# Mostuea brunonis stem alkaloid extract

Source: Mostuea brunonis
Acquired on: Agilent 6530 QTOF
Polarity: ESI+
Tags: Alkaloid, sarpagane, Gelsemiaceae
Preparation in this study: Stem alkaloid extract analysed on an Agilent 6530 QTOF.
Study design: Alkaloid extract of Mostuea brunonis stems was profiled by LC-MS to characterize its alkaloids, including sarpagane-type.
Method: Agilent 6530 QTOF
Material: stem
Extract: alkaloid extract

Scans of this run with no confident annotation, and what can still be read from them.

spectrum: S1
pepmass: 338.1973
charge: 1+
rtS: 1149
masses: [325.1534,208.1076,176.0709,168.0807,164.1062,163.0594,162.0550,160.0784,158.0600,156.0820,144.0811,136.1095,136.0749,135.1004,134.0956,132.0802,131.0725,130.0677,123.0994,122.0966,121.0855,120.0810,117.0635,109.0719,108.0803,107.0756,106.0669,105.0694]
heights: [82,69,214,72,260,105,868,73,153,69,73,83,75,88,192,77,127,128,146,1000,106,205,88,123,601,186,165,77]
Small ions: 164.1062 C10H14NO+, 136.0749 C8H10NO+, 134.0956 C9H12N+, 132.0802 C9H10N+, 121.0855 C5H13O3+, 108.0803 C7H10N+, 105.0694 C8H9+.

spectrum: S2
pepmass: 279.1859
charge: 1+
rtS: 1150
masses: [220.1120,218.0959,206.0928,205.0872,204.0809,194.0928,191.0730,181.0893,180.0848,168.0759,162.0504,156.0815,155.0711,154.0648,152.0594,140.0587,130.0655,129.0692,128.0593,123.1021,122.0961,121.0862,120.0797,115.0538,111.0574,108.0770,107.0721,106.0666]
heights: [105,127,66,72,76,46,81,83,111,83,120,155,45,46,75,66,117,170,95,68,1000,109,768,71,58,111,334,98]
Likely formula C19H22N2 ([M+H]+, ion C19H23N2+). Estimated probability 0.83.
Possible structures for C19H22N2 [M+H]+ (probability): sarpagan, CC=C1CN2C3CC1C(C)C2Cc1c3[nH]c2ccccc12 0.15 | CCC1=CC2CC3c4[nH]c5ccccc5c4CCN(C2)C13 0.05 | Pericine, C=C1c2[nH]c3ccccc3c2CCN2CCC1C(=CC)C2 0.03 | not listed 0.77
Assigned peaks: 220.1120 C16H14N+ (loss of C3H9N) | 154.0648 C11H8N+ | 130.0655 C9H8N+ | 129.0692 C10H9+ | 122.0961 C8H12N+ | 120.0797 C8H10N+ | 115.0538 C9H7+ | 107.0721 C7H9N+•

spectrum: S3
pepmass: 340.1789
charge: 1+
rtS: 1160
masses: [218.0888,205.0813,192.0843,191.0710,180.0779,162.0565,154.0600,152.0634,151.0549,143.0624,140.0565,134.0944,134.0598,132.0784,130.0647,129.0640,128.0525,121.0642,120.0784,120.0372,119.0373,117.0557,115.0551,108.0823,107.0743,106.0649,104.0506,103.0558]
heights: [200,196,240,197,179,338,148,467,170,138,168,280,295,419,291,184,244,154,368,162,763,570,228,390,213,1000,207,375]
Small ions: 154.0600 C6H8N3O2+, 130.0647 C9H8N+, 121.0642 C8H9O+, 106.0649 C7H8N+. Often a marker: 130.0647 (indole methylene); isomers are possible.
